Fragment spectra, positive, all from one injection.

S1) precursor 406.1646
81.070: 0.13 = C6H9+, 84.044: 0.14 = C4H6NO+, 115.058: 0.09, 116.017: 0.16 = C4H6NOS+, 130.048: 0.16, 130.066: 0.18, 136.051: 0.07, 144.011: 0.12 = C5H6NO2S+, 145.026: 0.09, 156.085: 0.32, 157.068: 0.24 = C8H13OS+, 162.022: 0.35 = C5H8NO3S+, 174.094: 0.24 = C8H16NOS+, 177.053: 0.11 = C10H9O3+, 177.097: 0.06, 179.049: 0.08 = C13H7O+, 210.110: 0.08 = C11H16NO3+, 216.069: 0.20 = C9H14NO3S+, 244.058: 0.11, 259.111: 1.00 = C11H19N2O3S+, 260.113: 0.14, 331.130: 0.09 = C14H23N2O5S+
-> C16H28N3O7S+; most likely C16H27N3O7S as [M+H]+. No structure assigned. Class: Carboxylic acids and derivatives. Estimated probability 0.89. RT = 2.5 min.
Chance of each structure for C16H27N3O7S [M+H]+: CCCC(CC=O)SCC(NC(=O)CCC(N)C(=O)O)C(=O)NCC(=O)O: 0.37 | something else: 0.63

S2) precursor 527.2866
86.097: 0.01, 112.112: 0.03, 129.138: 0.10 = C7H17N2+, 130.141: 0.01, 145.029: 0.01, 155.116: 0.02, 163.038: 0.33 = C9H7O3+, 164.041: 0.03, 219.112: 0.01, 220.096: 1.00 = C12H14NO3+, 221.099: 0.14, 222.100: 0.01, 245.185: 0.02, 291.170: 0.88 = C16H23N2O3+, 292.172: 0.17, 293.174: 0.02, 365.255: 0.01, 509.277: 0.02, 527.286: 0.20 = precursor
-> [M+H]+ of C28H38N4O6; best candidate, uncertain: O=C(C=Cc1ccc(O)c(O)c1)NCCCNCCCCNCCCNC(=O)C=Cc1ccc(O)c(O)c1. Class: Cinnamic acids and derivatives. Estimated probability 0.54. RT = 3.0 min.
Chance of each structure for C28H38N4O6 [M+H]+: O=C(C=Cc1ccc(O)c(O)c1)NCCCNCCCCNCCCNC(=O)C=Cc1ccc(O)c(O)c1: 0.54 | NCCCNCCCCN(CCCNC(=O)C=Cc1ccc(O)c(O)c1)C(=O)C=Cc1ccc(O)c(O)c1: 0.04 | NCCCN(CCCCN(CCCN)C(=O)C=Cc1ccc(O)c(O)c1)C(=O)C=Cc1ccc(O)c(O)c1: 0.04 | something else: 0.38

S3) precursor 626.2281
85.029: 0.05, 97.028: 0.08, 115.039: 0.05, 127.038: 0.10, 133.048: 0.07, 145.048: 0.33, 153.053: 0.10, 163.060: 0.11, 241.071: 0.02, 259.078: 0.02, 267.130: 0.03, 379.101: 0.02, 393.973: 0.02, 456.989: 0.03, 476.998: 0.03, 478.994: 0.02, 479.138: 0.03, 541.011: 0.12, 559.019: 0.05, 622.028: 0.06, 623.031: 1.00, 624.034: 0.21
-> C25H40NO17+; most likely C25H36O17 as [M+NH4]+. No structure assigned. Some main peaks are unassigned, so the spectrum may be mixed. RT = 2.9 min

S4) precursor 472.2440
86.096: 0.05 = C5H12N+, 129.103: 0.08 = C6H13N2O+, 135.044: 0.05 = C8H7O2+, 145.027: 0.06 = C9H5O2+, 163.038: 0.99 = C9H7O3+, 164.042: 0.08, 165.054: 0.05 = C9H9O3+, 220.096: 1.00 = C12H14NO3+, 221.099: 0.14, 222.112: 0.63 = C12H16NO3+, 223.115: 0.08, 227.102: 0.05 = C10H15N2O4+, 234.113: 0.14 = C13H16NO3+, 237.122: 0.05 = C12H17N2O3+, 291.169: 0.15 = C16H23N2O3+, 293.184: 0.10 = C16H25N2O3+, 308.197: 0.48, 309.199: 0.07, 310.212: 0.25 = C16H28N3O3+, 469.131: 0.08, 470.228: 0.35, 472.243: 0.49 = precursor
-> [M+H]+ of C25H33N3O6; best candidate, uncertain: O=C(C=Cc1ccc(O)c(O)c1)NCCCCNCCCNC(=O)CCc1ccc(O)c(O)c1. Estimated probability 0.65. RT = 3.3 min.
Chance of each structure for C25H33N3O6 [M+H]+: O=C(C=Cc1ccc(O)c(O)c1)NCCCCNCCCNC(=O)CCc1ccc(O)c(O)c1: 0.65 | something else: 0.35

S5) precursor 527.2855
110.071: 0.02, 112.111: 0.04, 129.137: 0.13, 135.041: 0.02, 155.118: 0.03, 163.038: 0.31 = C9H7O3+, 164.042: 0.05, 219.114: 0.02, 220.096: 0.96 = C12H14NO3+, 221.098: 0.11, 291.105: 0.02, 291.170: 1.00 = C16H23N2O3+, 292.173: 0.20, 293.176: 0.04, 365.259: 0.03, 509.277: 0.02, 527.288: 0.24 = precursor
-> [M+H]+ of C28H38N4O6; best candidate, uncertain: O=C(C=Cc1ccc(O)c(O)c1)NCCCNCCCCNCCCNC(=O)C=Cc1ccc(O)c(O)c1. Class: Cinnamic acids and derivatives. Estimated probability 0.54. RT = 2.6 min.
Chance of each structure for C28H38N4O6 [M+H]+: O=C(C=Cc1ccc(O)c(O)c1)NCCCNCCCCNCCCNC(=O)C=Cc1ccc(O)c(O)c1: 0.54 | NCCCNCCCCN(CCCNC(=O)C=Cc1ccc(O)c(O)c1)C(=O)C=Cc1ccc(O)c(O)c1: 0.04 | NCCCN(CCCCN(CCCN)C(=O)C=Cc1ccc(O)c(O)c1)C(=O)C=Cc1ccc(O)c(O)c1: 0.04 | something else: 0.38

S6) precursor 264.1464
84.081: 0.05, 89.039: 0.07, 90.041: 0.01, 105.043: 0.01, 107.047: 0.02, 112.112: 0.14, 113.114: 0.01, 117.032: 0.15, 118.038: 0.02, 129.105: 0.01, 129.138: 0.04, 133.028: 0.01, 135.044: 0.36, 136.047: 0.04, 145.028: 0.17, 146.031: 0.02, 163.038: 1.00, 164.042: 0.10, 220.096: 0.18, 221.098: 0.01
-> Small ions: 112.112 C7H14N+, 89.039 C7H5+, 84.081 C5H10N+. RT = 3.0 min

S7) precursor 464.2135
84.044: 0.07, 84.080: 0.08, 85.029: 0.42 = C4H5O2+, 86.097: 0.12, 97.028: 0.27 = C5H5O2+, 99.043: 0.07 = C5H7O2+, 109.028: 0.11 = C6H5O2+, 110.069: 0.08, 115.038: 0.08 = C5H7O3+, 120.080: 0.16, 127.038: 0.64 = C6H7O3+, 129.101: 0.22, 136.075: 0.16, 145.049: 1.00 = C6H9O4+, 163.039: 0.09 = C9H7O3+, 163.060: 0.22 = C6H11O5+, 173.124: 0.08, 177.054: 0.52 = C10H9O3+, 201.123: 0.25, 202.123: 0.09, 220.096: 0.07 = C12H14NO3+, 233.160: 0.07
-> [M+NH4]+ of C20H30O11; a weak lead is OCC1OC(OCC2OC(OCCc3ccccc3)C(O)C(O)C2O)C(O)C(O)C1O or something close to it. Class: Organooxygen compounds. This scan alone may not settle the call. Estimated probability 0.50. RT = 3.2 min.
Chance of each structure for C20H30O11 [M+NH4]+: OCC1OC(OCC2OC(OCCc3ccccc3)C(O)C(O)C2O)C(O)C(O)C1O: 0.21 | Phenethyl sophoroside, OCC1OC(OC2C(OCCc3ccccc3)OC(CO)C(O)C2O)C(O)C(O)C1O: 0.04 | something else: 0.75

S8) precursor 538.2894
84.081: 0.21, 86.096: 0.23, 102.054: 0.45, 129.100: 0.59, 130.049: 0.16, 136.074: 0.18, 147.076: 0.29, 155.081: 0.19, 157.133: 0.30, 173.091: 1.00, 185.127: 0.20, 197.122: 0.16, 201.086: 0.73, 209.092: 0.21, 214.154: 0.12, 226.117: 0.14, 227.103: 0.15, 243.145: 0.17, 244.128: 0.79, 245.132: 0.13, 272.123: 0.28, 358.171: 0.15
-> Small ions: 130.049 C5H8NO3+, 102.054 C4H8NO2+, 86.096 C5H12N+, 84.081 C5H10N+. RT = 2.9 min

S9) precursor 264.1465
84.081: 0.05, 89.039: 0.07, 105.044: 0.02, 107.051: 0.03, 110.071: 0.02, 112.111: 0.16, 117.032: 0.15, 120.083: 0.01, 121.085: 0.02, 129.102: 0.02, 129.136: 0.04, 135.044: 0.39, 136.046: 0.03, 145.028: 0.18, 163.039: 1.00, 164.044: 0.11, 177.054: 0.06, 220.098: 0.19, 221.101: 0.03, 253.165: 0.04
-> Small ions: 112.111 C7H14N+, 84.081 C5H10N+. RT = 2.7 min

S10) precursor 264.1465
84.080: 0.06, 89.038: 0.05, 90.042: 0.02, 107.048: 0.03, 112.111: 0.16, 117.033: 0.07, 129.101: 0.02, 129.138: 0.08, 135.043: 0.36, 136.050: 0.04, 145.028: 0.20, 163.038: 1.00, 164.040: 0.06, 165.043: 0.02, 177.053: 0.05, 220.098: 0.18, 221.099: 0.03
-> Small ions: 129.138 C7H17N2+, 112.111 C7H14N+, 84.080 C5H10N+. RT = 2.8 min

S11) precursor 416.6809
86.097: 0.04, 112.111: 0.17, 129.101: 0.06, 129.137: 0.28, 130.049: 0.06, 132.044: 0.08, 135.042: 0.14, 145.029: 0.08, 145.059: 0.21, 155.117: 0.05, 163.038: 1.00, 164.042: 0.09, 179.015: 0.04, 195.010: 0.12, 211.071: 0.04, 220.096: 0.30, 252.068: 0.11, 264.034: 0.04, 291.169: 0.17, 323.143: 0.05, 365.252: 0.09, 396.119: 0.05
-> Small ions: 145.059 C5H9N2O3+, 130.049 C5H8NO3+, 129.137 C7H17N2+, 112.111 C7H14N+. RT = 3.0 min

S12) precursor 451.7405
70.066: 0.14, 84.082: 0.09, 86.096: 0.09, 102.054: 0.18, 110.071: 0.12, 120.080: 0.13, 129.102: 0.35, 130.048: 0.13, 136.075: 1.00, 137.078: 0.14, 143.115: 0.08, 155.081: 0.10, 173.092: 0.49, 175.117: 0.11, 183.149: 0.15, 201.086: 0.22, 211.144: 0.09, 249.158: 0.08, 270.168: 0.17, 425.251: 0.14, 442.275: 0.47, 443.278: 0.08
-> Small ions: 120.080 C8H10N+, 102.054 C4H8NO2+, 86.096 C5H12N+, 70.066 C4H8N+. RT = 3.4 min

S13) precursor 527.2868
112.112: 0.06 = C7H14N+, 129.138: 0.14 = C7H17N2+, 130.141: 0.02, 155.116: 0.01, 163.038: 0.36 = C9H7O3+, 164.042: 0.04, 219.111: 0.01, 220.096: 0.99 = C12H14NO3+, 221.100: 0.15, 222.105: 0.02, 291.170: 1.00 = C16H23N2O3+, 292.173: 0.19, 293.185: 0.02, 365.256: 0.02, 509.275: 0.01, 527.286: 0.22 = precursor
-> [M+H]+ of C28H38N4O6; best candidate, uncertain: O=C(C=Cc1ccc(O)c(O)c1)NCCCNCCCCNCCCNC(=O)C=Cc1ccc(O)c(O)c1. Class: Cinnamic acids and derivatives. Estimated probability 0.54. RT = 2.7 min.
Chance of each structure for C28H38N4O6 [M+H]+: O=C(C=Cc1ccc(O)c(O)c1)NCCCNCCCCNCCCNC(=O)C=Cc1ccc(O)c(O)c1: 0.54 | NCCCNCCCCN(CCCNC(=O)C=Cc1ccc(O)c(O)c1)C(=O)C=Cc1ccc(O)c(O)c1: 0.04 | NCCCN(CCCCN(CCCN)C(=O)C=Cc1ccc(O)c(O)c1)C(=O)C=Cc1ccc(O)c(O)c1: 0.04 | something else: 0.38

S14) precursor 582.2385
70.066: 0.04, 85.027: 0.07 = C4H5O2+, 97.027: 0.06 = C5H5O2+, 109.027: 0.04 = C6H5O2+, 115.039: 0.14 = C5H7O3+, 120.079: 0.05, 127.038: 0.15 = C6H7O3+, 133.050: 0.17 = C5H9O4+, 145.048: 0.39 = C6H9O4+, 163.057: 0.15, 171.112: 0.10, 187.109: 0.05, 197.130: 0.05 = C15H17+, 199.148: 0.04 = C15H19+, 235.170: 0.09, 259.082: 0.05, 291.170: 0.05, 301.074: 0.06 = C9H17O11+, 303.141: 1.00 = C14H23O7+, 304.144: 0.16, 325.111: 0.05 = C12H21O10+, 390.176: 0.04
-> Best ion formula, uncertain: C24H40NO15+. Estimated probability 0.56. RT = 3.0 min

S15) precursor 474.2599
112.112: 0.01, 123.043: 0.10 = C7H7O2+ from *Cc1ccc(O)c(O)c1, 129.102: 0.02, 165.054: 0.10 = C9H9O3+ from *C(=O)CCc1ccc(O)c(O)c1, 221.129: 0.01, 222.112: 1.00 = C12H16NO3+ from *CCCNC(=O)CCc1ccc(O)c(O)c1, 223.115: 0.15, 224.119: 0.01, 236.127: 0.09 = C13H18NO3+ from *CCCCNC(=O)CCc1ccc(O)c(O)c1, 237.132: 0.02, 293.185: 0.05 = C16H25N2O3+, 310.212: 0.04, 456.251: 0.03, 457.233: 0.03, 458.237: 0.01, 474.259: 0.66 = precursor
-> Likely Di-dihydrocaffeoyl spermidine, O=C(CCc1ccc(O)c(O)c1)NCCCCNCCCNC(=O)CCc1ccc(O)c(O)c1 (C25H35N3O6, [M+H]+). Class: Phenols. Estimated probability 0.80. RT = 3.1 min.
Chance of each structure for C25H35N3O6 [M+H]+: Di-dihydrocaffeoyl spermidine, O=C(CCc1ccc(O)c(O)c1)NCCCCNCCCNC(=O)CCc1ccc(O)c(O)c1: 0.80 | NCCCCN(CCCNC(=O)CCc1ccc(O)c(O)c1)C(=O)CCc1ccc(O)c(O)c1: 0.06 | NCCCNCCCCN(C(=O)CCc1ccc(O)c(O)c1)C(=O)CCc1ccc(O)c(O)c1: 0.03 | NCCCN(CCCCNC(=O)CCc1ccc(O)c(O)c1)C(=O)CCc1ccc(O)c(O)c1: 0.03 | something else: 0.08

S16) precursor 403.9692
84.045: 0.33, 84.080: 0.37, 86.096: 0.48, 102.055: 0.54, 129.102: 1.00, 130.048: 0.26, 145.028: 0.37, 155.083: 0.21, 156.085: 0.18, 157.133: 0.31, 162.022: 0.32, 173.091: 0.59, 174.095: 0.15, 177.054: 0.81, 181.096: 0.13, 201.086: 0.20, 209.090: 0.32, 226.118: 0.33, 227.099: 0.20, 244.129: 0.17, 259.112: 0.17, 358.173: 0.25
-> Small ions: 173.091 C7H13N2O3+, 157.133 C8H17N2O+, 102.055 C4H8NO2+, 86.096 C5H12N+, 84.080 C5H10N+. RT = 2.9 min

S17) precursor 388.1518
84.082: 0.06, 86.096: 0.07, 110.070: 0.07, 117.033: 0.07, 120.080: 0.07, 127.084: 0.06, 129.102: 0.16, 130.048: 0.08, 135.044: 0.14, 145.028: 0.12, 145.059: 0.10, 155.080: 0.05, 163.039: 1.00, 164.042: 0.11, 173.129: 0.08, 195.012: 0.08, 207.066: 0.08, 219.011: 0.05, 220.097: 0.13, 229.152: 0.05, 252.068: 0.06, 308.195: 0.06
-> Small ions: 129.102 C6H13N2O+, 120.080 C8H10N+, 110.070 C5H8N3+, 86.096 C5H12N+. RT = 3.3 min

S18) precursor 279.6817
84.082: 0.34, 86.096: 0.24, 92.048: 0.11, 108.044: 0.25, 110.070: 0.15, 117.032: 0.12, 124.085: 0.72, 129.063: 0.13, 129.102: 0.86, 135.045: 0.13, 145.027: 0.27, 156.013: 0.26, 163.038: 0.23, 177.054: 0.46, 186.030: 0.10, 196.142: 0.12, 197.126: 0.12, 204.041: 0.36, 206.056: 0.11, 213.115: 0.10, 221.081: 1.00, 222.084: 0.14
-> Unknown. RT = 2.9 min

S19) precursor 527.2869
112.110: 0.03, 129.139: 0.11 = C7H17N2+, 130.140: 0.01, 135.044: 0.01, 155.118: 0.03, 163.039: 0.42 = C9H7O3+, 164.041: 0.04, 165.041: 0.01, 219.117: 0.02, 220.045: 0.01, 220.097: 1.00 = C12H14NO3+, 221.101: 0.12, 222.104: 0.02, 261.160: 0.01, 291.092: 0.01, 291.171: 0.93 = C16H23N2O3+, 292.174: 0.17, 293.184: 0.04 = C16H25N2O3+, 308.199: 0.01, 365.254: 0.02, 509.270: 0.01, 527.287: 0.23 = precursor
-> [M+H]+ of C28H38N4O6; best candidate, uncertain: O=C(C=Cc1ccc(O)c(O)c1)NCCCNCCCCNCCCNC(=O)C=Cc1ccc(O)c(O)c1. Class: Cinnamic acids and derivatives. Estimated probability 0.54. RT = 2.6 min.
Chance of each structure for C28H38N4O6 [M+H]+: O=C(C=Cc1ccc(O)c(O)c1)NCCCNCCCCNCCCNC(=O)C=Cc1ccc(O)c(O)c1: 0.54 | NCCCNCCCCN(CCCNC(=O)C=Cc1ccc(O)c(O)c1)C(=O)C=Cc1ccc(O)c(O)c1: 0.04 | NCCCN(CCCCN(CCCN)C(=O)C=Cc1ccc(O)c(O)c1)C(=O)C=Cc1ccc(O)c(O)c1: 0.04 | something else: 0.38

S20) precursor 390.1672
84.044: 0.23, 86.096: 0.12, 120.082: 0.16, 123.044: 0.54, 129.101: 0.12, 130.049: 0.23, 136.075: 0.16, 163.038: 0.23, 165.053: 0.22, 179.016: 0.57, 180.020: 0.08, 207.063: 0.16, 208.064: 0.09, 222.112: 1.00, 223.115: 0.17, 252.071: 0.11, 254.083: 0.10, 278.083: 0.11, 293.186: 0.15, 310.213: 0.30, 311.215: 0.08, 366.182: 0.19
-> Small ions: 130.049 C5H8NO3+, 123.044 C7H7O2+, 86.096 C5H12N+, 84.044 C4H6NO+. RT = 3.1 min

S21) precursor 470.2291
112.111: 0.03, 123.045: 0.07, 129.101: 0.04, 129.140: 0.03, 145.026: 0.04, 146.165: 0.03, 163.039: 0.63 = C9H7O3+, 164.042: 0.06, 165.053: 0.06 = C9H9O3+, 220.096: 0.45 = C12H14NO3+, 221.099: 0.06, 222.112: 1.00 = C12H16NO3+, 223.115: 0.07, 234.112: 0.07 = C13H16NO3+, 236.128: 0.06 = C13H18NO3+, 291.170: 0.10 = C16H23N2O3+, 292.175: 0.03, 293.185: 0.08 = C16H25N2O3+, 308.196: 0.34 = C16H26N3O3+, 309.199: 0.07, 310.211: 0.11, 470.228: 0.27 = precursor
-> [M+H]+ of C25H31N3O6; probably Di-caffeoyl-spermidine, O=C(C=Cc1ccc(O)c(O)c1)NCCCCNCCCNC(=O)C=Cc1ccc(O)c(O)c1 or a near isomer. Estimated probability 0.90. RT = 3.2 min.
Chance of each structure for C25H31N3O6 [M+H]+: Di-caffeoyl-spermidine, O=C(C=Cc1ccc(O)c(O)c1)NCCCCNCCCNC(=O)C=Cc1ccc(O)c(O)c1: 0.41 | NCCCCN(CCCNC(=O)C=Cc1ccc(O)c(O)c1)C(=O)C=Cc1ccc(O)c(O)c1: 0.15 | NCCCN(CCCCNC(=O)C=Cc1ccc(O)c(O)c1)C(=O)C=Cc1ccc(O)c(O)c1: 0.04 | something else: 0.40

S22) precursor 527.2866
112.112: 0.05 = C7H14N+, 129.139: 0.17 = C7H17N2+, 130.138: 0.01, 135.045: 0.01, 145.025: 0.02, 155.117: 0.02, 163.038: 0.38 = C9H7O3+, 164.042: 0.03, 220.096: 1.00 = C12H14NO3+, 221.100: 0.13, 222.106: 0.03, 291.170: 0.94 = C16H23N2O3+, 292.173: 0.18, 293.181: 0.04, 365.255: 0.02, 509.280: 0.02, 527.286: 0.22 = precursor
-> [M+H]+ of C28H38N4O6; best candidate, uncertain: O=C(C=Cc1ccc(O)c(O)c1)NCCCNCCCCNCCCNC(=O)C=Cc1ccc(O)c(O)c1. Class: Cinnamic acids and derivatives. Estimated probability 0.54. RT = 2.7 min.
Chance of each structure for C28H38N4O6 [M+H]+: O=C(C=Cc1ccc(O)c(O)c1)NCCCNCCCCNCCCNC(=O)C=Cc1ccc(O)c(O)c1: 0.54 | NCCCNCCCCN(CCCNC(=O)C=Cc1ccc(O)c(O)c1)C(=O)C=Cc1ccc(O)c(O)c1: 0.04 | NCCCN(CCCCN(CCCN)C(=O)C=Cc1ccc(O)c(O)c1)C(=O)C=Cc1ccc(O)c(O)c1: 0.04 | something else: 0.38

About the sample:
Source given for the study: food metagenome
Instrument: maXis
Study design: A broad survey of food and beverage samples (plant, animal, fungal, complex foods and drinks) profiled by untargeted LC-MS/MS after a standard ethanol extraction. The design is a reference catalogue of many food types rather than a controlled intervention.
Setting: solid material, frozen
Extract: ethanol-water (19:1)
Material: Salsa_verde_or_salsa_green
Method: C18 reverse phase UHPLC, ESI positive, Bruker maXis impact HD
Food category: food_source_plant
Data set: GFOP - Food - Beverage - Data set 1
Tags: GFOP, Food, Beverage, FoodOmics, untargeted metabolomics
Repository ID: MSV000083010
